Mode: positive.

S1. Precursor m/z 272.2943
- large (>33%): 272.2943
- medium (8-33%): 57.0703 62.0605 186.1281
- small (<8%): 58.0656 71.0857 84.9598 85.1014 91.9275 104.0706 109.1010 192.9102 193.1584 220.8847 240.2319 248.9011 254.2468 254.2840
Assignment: Ion formula C17H38NO+; adduct and structure open. RT 139 s.

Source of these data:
MS platform: Q Exactive
Run type: blank
Method: Luna 1.6 um C18 PS
Study: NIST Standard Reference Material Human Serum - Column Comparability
Tags: GNPS, NIST, Serum, Chromatography
